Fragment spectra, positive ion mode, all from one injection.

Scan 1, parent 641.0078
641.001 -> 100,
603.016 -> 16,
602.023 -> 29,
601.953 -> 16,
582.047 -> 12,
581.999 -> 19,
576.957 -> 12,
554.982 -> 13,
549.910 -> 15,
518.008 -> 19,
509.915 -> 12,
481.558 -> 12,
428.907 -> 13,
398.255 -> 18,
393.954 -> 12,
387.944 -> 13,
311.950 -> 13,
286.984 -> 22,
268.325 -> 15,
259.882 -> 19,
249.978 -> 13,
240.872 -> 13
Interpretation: Likely inorganic or metal-containing ion. Estimated probability 0.65. RT = 1.7 min

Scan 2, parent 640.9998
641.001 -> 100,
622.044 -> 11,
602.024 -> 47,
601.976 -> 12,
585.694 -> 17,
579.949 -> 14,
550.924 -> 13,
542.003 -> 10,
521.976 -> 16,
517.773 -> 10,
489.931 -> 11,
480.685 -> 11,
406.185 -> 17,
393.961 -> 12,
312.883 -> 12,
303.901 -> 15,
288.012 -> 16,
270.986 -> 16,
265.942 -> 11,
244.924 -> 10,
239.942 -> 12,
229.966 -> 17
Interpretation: Likely inorganic or metal-containing ion. Estimated probability 0.65. RT = 1.7 min

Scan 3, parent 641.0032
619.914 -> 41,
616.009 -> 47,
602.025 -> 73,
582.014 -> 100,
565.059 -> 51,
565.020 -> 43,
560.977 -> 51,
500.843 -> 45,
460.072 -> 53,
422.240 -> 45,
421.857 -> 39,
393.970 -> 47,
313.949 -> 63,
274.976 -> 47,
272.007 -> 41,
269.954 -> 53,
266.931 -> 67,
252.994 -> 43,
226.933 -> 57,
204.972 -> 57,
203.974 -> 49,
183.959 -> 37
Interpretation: Likely inorganic or metal-containing ion. Estimated probability 0.65. RT = 2.1 min

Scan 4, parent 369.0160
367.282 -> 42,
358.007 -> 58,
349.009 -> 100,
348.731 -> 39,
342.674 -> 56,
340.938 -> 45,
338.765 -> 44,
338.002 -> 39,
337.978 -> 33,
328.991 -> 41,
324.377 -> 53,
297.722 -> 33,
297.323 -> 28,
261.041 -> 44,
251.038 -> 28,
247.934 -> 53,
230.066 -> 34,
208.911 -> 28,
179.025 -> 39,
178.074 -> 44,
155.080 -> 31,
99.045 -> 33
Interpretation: Neutral losses: HF to 349.009. RT = 2.1 min

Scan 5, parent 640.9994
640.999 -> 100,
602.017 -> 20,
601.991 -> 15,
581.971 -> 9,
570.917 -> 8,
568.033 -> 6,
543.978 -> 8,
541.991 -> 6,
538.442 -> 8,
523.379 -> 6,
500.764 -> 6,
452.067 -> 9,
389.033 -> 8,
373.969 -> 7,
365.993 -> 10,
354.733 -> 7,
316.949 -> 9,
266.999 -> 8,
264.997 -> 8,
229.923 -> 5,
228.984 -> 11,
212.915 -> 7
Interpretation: Likely inorganic or metal-containing ion. Estimated probability 0.65. RT = 2.7 min

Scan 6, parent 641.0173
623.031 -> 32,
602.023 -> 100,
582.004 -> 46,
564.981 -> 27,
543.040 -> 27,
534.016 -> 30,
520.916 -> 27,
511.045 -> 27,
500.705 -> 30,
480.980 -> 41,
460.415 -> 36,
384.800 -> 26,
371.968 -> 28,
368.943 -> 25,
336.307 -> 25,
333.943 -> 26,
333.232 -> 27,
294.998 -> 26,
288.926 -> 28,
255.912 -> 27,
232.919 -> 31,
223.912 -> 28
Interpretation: Likely inorganic or metal-containing ion. Estimated probability 0.65. RT = 2.9 min

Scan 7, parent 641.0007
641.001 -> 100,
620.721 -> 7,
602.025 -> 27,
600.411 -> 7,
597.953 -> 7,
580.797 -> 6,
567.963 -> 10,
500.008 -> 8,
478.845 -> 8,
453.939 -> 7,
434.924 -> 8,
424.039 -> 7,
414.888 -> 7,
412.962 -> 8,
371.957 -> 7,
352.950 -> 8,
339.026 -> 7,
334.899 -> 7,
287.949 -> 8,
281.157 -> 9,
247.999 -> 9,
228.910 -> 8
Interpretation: Likely inorganic or metal-containing ion. Estimated probability 0.65. RT = 2.9 min

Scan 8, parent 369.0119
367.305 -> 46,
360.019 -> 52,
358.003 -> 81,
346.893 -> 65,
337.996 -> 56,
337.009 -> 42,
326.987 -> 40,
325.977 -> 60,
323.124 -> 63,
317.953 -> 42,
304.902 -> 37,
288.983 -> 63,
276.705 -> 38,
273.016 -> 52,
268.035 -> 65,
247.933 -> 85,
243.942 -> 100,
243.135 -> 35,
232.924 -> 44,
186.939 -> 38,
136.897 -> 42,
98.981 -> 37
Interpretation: Likely inorganic or metal-containing ion. Estimated probability 0.65. RT = 2.9 min

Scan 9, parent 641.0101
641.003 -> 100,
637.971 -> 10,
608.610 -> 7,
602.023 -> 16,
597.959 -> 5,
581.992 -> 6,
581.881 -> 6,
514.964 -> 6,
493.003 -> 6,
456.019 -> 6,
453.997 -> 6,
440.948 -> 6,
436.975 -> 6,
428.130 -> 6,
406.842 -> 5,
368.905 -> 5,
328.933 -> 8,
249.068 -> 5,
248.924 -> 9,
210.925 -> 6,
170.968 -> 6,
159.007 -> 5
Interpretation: Likely inorganic or metal-containing ion. Estimated probability 0.65. RT = 3.0 min

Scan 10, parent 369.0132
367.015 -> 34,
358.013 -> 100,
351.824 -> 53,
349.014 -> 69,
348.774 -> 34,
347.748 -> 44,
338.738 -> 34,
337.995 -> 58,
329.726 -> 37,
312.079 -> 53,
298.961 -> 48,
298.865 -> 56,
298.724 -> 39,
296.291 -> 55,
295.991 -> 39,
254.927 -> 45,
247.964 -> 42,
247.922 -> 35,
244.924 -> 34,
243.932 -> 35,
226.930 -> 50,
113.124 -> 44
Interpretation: Likely inorganic or metal-containing ion. Estimated probability 0.65. RT = 3.1 min

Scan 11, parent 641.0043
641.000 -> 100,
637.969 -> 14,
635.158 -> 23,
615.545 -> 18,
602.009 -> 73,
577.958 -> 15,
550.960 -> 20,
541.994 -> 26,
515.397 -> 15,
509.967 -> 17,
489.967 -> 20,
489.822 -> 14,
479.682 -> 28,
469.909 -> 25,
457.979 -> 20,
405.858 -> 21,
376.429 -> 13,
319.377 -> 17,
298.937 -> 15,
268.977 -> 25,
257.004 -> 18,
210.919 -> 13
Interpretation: Likely inorganic or metal-containing ion. Estimated probability 0.65. RT = 3.1 min

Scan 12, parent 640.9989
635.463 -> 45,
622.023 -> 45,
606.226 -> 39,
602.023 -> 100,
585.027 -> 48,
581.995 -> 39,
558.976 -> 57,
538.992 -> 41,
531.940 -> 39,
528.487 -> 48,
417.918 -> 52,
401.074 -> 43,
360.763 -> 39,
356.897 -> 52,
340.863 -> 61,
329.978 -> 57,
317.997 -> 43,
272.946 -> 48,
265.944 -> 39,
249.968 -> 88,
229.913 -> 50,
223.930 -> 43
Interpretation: Likely inorganic or metal-containing ion. Estimated probability 0.65. RT = 3.4 min

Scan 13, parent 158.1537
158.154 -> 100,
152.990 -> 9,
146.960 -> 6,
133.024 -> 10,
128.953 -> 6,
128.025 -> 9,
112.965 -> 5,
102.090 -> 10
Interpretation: Ion formula probably C9H20NO+. RT = 4.1 min

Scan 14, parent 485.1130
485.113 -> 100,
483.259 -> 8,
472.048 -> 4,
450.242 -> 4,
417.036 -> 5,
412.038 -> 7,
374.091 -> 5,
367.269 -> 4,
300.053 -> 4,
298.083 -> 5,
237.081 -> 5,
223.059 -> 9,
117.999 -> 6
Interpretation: Ion formula probably C23H21F3N2NaO3S+. Another ion of the same compound would help confirm this. Estimated probability 0.82. RT = 6.8 min

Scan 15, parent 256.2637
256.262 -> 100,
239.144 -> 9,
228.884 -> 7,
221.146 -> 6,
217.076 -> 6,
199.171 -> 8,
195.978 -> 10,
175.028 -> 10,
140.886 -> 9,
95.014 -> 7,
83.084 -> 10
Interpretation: Ion formula probably C16H34NO+. RT = 6.9 min

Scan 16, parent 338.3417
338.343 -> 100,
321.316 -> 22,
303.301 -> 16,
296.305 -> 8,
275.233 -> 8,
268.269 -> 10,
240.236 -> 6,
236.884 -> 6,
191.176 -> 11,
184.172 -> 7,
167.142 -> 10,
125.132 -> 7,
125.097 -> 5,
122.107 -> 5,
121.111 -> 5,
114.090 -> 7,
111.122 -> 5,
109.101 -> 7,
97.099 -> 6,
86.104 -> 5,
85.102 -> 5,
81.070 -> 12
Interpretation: Neutral losses: NH3 to 321.316. RT = 8.2 min

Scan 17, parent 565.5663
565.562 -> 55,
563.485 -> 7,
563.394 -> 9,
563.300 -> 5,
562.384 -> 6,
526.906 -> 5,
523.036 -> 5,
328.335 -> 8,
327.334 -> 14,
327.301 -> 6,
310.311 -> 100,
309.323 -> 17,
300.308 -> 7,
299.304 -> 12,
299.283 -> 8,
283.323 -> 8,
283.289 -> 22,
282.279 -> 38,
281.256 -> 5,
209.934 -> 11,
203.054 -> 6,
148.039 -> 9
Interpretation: Candidate ion formulas, none certain: C36H73N2O2+, score 0.25. RT = 8.7 min

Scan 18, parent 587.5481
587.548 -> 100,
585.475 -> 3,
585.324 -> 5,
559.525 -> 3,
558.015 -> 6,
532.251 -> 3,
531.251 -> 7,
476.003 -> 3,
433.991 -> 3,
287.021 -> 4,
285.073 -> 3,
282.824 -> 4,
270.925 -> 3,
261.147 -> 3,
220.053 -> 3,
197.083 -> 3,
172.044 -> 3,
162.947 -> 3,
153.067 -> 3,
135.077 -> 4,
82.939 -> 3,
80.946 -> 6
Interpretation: Ion formula probably C36H72N2NaO2+. Another ion of the same compound would help confirm this. RT = 8.8 min

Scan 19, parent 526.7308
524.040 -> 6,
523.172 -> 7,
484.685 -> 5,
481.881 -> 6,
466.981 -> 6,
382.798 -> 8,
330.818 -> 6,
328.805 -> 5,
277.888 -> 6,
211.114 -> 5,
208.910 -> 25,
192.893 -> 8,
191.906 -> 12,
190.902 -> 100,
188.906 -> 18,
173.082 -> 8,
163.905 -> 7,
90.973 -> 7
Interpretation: Likely inorganic or metal-containing ion. Estimated probability 0.80. RT = 9.0 min

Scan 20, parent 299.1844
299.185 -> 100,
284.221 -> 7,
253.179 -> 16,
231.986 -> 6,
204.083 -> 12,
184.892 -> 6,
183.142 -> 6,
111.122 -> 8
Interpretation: Ion formula probably C16H27O5+. This scan alone may not settle the call. RT = 9.1 min

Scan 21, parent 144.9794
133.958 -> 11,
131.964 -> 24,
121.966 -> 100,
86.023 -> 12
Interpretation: Likely inorganic or metal-containing ion. This scan alone may not settle the call. Estimated probability 0.67. RT = 9.2 min

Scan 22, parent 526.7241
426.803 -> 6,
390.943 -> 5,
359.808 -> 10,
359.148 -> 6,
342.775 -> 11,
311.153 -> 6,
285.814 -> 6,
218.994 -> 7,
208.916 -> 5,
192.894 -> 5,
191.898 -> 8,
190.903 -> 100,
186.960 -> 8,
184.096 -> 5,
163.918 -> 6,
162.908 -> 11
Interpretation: Likely inorganic or metal-containing ion. Estimated probability 0.80. RT = 9.2 min

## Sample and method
This injection: blank or medium control
